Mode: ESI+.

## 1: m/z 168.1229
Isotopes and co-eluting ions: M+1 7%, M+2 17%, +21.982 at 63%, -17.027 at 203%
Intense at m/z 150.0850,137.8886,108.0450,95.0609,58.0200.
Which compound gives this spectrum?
Ion formula C6H18NO4+; adduct and structure open. This ion alone may not settle the call. Much of the strong signal is not assigned to this ion. It comes off at 2.2 min. Energy setting: 50.

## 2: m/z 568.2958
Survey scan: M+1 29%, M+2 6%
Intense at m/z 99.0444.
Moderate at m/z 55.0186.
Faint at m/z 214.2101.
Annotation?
C25H46NO13+; most likely C25H42O13 as [M+NH4]+. No structure assigned. Confidence 0.86. It comes off at 2.5 min. Energy setting: 50.
Annotated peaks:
- m/z 55.0186 C3H3O+
- m/z 99.0444 C5H7O2+

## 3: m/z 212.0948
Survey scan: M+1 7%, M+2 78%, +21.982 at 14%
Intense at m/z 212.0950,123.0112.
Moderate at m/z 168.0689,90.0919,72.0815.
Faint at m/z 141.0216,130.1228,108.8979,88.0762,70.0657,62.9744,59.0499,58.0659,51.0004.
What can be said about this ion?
Ion formula C7H18NO4S+; adduct and structure open. Class: Organic sulfonic acids and derivatives. Confidence 1.00. It comes off at 2.5 min. Energy setting: 50.
Annotated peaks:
- m/z 58.0659 C3H8N+
- m/z 59.0499 C3H7O+
- m/z 72.0815 C4H10N+
- m/z 88.0762 C4H10NO+
- m/z 90.0919 C4H12NO+
- m/z 123.0112 C3H7O3S+ (C4H11NO lost)
- m/z 168.0689 C5H14NO3S+ (C2H4O lost)
- m/z 212.0950 precursor
Candidates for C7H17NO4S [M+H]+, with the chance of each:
- C[N+](C)(CCO)CCCS(=O)(=O)[O-] 0.30
- none of these 0.70

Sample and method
Acquired on: Q Exactive
Sample: method: HILIC positive mode; run type: pooled QC; material: Bacterial cells; chromatography: HILIC; SeQuant ZIC- pHILIC (150 x 2.1mm,5um)
Project: Homarine catabolism: Ruegeria pomeroyi DSS-3 comparative metabolomics under homarine and glucose supported growth
